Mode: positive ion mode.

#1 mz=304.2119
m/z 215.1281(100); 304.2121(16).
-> C15H30NO5+; most likely C15H30NO5 as [M]+. No structure assigned. Retention time: 728 s.
Structure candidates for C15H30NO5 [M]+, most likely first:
C[N+](C)(CCO)CCOC(=O)CCCCCCCC(=O)O (in silico) (0.18)
none of these (0.82)
Assigned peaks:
m/z 215.1281 C11H19O4+ loss of C4H11NO
m/z 304.2121 C15H30NO5+ precursor

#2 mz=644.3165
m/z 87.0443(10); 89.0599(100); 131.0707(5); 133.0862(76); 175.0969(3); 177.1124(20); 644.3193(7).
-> [M+NH4]+ of C24H50O16S; best candidate, uncertain: O=S(=O)(O)OCCOCCOCCOCCOCCOCCOCCOCCOCCOCCOCCOCCO. Retention time: 736 s.
Structure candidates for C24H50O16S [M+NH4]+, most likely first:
O=S(=O)(O)OCCOCCOCCOCCOCCOCCOCCOCCOCCOCCOCCOCCO (0.62)
none of these (0.38)
Assigned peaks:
m/z 87.0443 C4H7O2+
m/z 89.0599 C4H9O2+
m/z 131.0707 C6H11O3+
m/z 133.0862 C6H13O3+
m/z 177.1124 C8H17O4+
m/z 644.3193 C24H54NO16S+ precursor

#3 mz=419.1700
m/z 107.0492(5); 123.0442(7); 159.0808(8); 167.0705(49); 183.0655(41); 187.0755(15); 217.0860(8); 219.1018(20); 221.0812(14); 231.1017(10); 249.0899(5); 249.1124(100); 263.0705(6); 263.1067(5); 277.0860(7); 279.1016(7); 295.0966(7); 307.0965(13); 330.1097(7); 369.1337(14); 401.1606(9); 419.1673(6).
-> C22H27O8+; most likely C22H26O8 as [M+H]+. No structure assigned. Retention time: 762 s.
Structure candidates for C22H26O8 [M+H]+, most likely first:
syringaresinol, COc1cc(C2OCC3C(c4cc(OC)c(O)c(OC)c4)OCC23)cc(OC)c1O (0.08)
COc1cc2c(c(OC)c1O)C1c3c(cc(OC)c(O)c3OC)OCC(C2)C1CO (0.06)
none of these (0.86)
Assigned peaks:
m/z 107.0492 C7H7O+
m/z 123.0442 C7H7O2+
m/z 159.0808 C11H11O+
m/z 167.0705 C9H11O3+
m/z 183.0655 C9H11O4+
m/z 187.0755 C12H11O2+
m/z 217.0860 C13H13O3+
m/z 219.1018 C13H15O3+
m/z 221.0812 C12H13O4+ loss of C10H14O4
m/z 231.1017 C14H15O3+ loss of C8H12O5
m/z 249.1124 C14H17O4+ loss of C8H10O4
m/z 307.0965 C19H15O4+ loss of C3H12O4
m/z 369.1337 C21H21O6+ loss of CH6O2
m/z 401.1606 C22H25O7+ loss of H2O
m/z 419.1673 C22H27O8+ precursor

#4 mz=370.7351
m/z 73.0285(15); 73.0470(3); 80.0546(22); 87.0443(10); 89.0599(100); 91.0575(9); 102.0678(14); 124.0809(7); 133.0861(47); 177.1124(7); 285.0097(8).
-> Low-mass fragments fit 133.0861 C6H13O3+, 89.0599 C4H9O2+, 87.0443 C4H7O2+, 73.0285 C3H5O2+. Commonly read as 133.0861 (polyethylene glycol unit), 89.0599 (polyethylene glycol unit), though other structures fit. Retention time: 787 s.

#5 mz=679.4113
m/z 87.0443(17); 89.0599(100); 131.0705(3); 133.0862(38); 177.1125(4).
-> Likely HO-PEG15-OH, OCCOCCOCCOCCOCCOCCOCCOCCOCCOCCOCCOCCOCCOCCOCCO (C30H62O16, [M+H]+). Class: Organooxygen compounds. Retention time: 805 s.
Structure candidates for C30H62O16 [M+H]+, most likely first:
HO-PEG15-OH, OCCOCCOCCOCCOCCOCCOCCOCCOCCOCCOCCOCCOCCOCCOCCO (0.86)
none of these (0.14)
Assigned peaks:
m/z 87.0443 C4H7O2+
m/z 89.0599 C4H9O2+
m/z 133.0862 C6H13O3+
m/z 177.1125 C8H17O4+

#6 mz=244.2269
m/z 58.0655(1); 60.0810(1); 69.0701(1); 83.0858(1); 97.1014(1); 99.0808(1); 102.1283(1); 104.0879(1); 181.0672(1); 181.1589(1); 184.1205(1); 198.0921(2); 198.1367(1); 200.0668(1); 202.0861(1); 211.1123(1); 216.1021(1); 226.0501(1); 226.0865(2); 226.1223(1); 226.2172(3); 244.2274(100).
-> C14H30NO2+; most likely C14H29NO2 as [M+H]+. No structure assigned. Retention time: 808 s.

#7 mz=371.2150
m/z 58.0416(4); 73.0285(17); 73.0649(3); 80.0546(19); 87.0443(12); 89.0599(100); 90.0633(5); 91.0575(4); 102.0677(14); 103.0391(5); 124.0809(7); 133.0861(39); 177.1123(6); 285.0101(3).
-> Low-mass fragments fit 133.0861 C6H13O3+, 103.0391 C4H7O3+, 89.0599 C4H9O2+, 87.0443 C4H7O2+, 73.0285 C3H5O2+. Commonly read as 133.0861 (polyethylene glycol unit), 89.0599 (polyethylene glycol unit), though other structures fit. Retention time: 811 s.

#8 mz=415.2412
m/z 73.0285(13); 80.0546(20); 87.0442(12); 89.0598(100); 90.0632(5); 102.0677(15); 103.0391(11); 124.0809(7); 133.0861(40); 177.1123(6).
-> Low-mass fragments fit 133.0861 C6H13O3+, 103.0391 C4H7O3+, 89.0598 C4H9O2+, 87.0442 C4H7O2+, 73.0285 C3H5O2+. Commonly read as 133.0861 (polyethylene glycol unit), 89.0598 (polyethylene glycol unit), though other structures fit. Retention time: 831 s.

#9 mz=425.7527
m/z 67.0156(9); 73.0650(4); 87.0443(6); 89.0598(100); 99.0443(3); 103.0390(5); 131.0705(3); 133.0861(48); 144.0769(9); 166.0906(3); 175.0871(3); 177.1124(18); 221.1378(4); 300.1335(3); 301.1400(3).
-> Low-mass fragments fit 144.0769 C5H10N3O2+, 133.0861 C6H13O3+, 89.0598 C4H9O2+, 87.0443 C4H7O2+. Commonly read as 133.0861 (polyethylene glycol unit), 89.0598 (polyethylene glycol unit), though other structures fit. Retention time: 832 s.

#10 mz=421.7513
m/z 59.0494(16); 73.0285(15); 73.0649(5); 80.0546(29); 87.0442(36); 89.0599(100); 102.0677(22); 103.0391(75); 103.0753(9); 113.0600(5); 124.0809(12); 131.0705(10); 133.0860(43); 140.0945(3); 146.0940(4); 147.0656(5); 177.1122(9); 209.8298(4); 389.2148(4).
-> Low-mass fragments fit 147.0656 C6H11O4+, 133.0860 C6H13O3+, 131.0705 C6H11O3+, 103.0753 C5H11O2+, 103.0391 C4H7O3+, 89.0599 C4H9O2+, 87.0442 C4H7O2+, 73.0285 C3H5O2+, 59.0494 C3H7O+. Commonly read as 133.0860 (polyethylene glycol unit), 89.0599 (polyethylene glycol unit), though other structures fit. Retention time: 835 s.

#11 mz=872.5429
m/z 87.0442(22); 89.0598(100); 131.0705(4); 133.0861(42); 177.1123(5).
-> Likely OCCOCCOCCOCCOCCOCCOCCOCCOCCOCCOCCOCCOCCOCCOCCOCCOCCOCCOCCO (C38H78O20, [M+NH4]+). Class: Organooxygen compounds. Retention time: 838 s.
Structure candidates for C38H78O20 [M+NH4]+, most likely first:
OCCOCCOCCOCCOCCOCCOCCOCCOCCOCCOCCOCCOCCOCCOCCOCCOCCOCCOCCO (0.73)
none of these (0.27)
Assigned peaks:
m/z 87.0442 C4H7O2+
m/z 89.0598 C4H9O2+
m/z 131.0705 C6H11O3+
m/z 133.0861 C6H13O3+
m/z 177.1123 C8H17O4+

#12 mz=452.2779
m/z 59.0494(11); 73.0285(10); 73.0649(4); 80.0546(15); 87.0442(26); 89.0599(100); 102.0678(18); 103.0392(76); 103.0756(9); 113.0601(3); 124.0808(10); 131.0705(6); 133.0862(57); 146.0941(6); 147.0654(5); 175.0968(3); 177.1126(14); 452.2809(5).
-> Low-mass fragments fit 133.0862 C6H13O3+, 131.0705 C6H11O3+, 103.0756 C5H11O2+, 103.0392 C4H7O3+, 89.0599 C4H9O2+, 87.0442 C4H7O2+, 73.0285 C3H5O2+, 59.0494 C3H7O+. Commonly read as 133.0862 (polyethylene glycol unit), 89.0599 (polyethylene glycol unit), though other structures fit. Tentative formulas, best first: C21H43NO7P+ (88% of fragment height). Retention time: 842 s.

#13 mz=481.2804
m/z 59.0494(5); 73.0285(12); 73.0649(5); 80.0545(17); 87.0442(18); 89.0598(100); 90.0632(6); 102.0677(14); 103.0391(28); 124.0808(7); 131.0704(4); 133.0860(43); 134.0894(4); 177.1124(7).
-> Low-mass fragments fit 133.0860 C6H13O3+, 103.0391 C4H7O3+, 89.0598 C4H9O2+, 87.0442 C4H7O2+, 73.0285 C3H5O2+. Commonly read as 133.0860 (polyethylene glycol unit), 89.0598 (polyethylene glycol unit), though other structures fit. Tentative formulas, best first: C26H41O8+ (80% of fragment height). Retention time: 848 s.

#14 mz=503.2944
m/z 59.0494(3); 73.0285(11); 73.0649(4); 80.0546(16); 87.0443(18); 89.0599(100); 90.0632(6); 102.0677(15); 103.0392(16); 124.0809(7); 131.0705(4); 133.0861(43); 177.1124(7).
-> Low-mass fragments fit 133.0861 C6H13O3+, 103.0392 C4H7O3+, 89.0599 C4H9O2+, 87.0443 C4H7O2+, 73.0285 C3H5O2+. Commonly read as 133.0861 (polyethylene glycol unit), 89.0599 (polyethylene glycol unit), though other structures fit. Retention time: 858 s.

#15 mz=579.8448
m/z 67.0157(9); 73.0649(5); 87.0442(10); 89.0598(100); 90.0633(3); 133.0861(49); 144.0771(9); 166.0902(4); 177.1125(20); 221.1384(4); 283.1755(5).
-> Low-mass fragments fit 144.0771 C5H10N3O2+, 133.0861 C6H13O3+, 89.0598 C4H9O2+, 87.0442 C4H7O2+. Commonly read as 133.0861 (polyethylene glycol unit), 89.0598 (polyethylene glycol unit), though other structures fit. Retention time: 876 s.

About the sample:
Mass spectrometer: Q Exactive HF
Run details: setting: river, Luxembourg monitoring; material: river surface water; method: LC-HRMS Q Exactive HF, positive mode; extract: solid-phase extraction (HLB disk), acetonitrile/water 10:90
Project: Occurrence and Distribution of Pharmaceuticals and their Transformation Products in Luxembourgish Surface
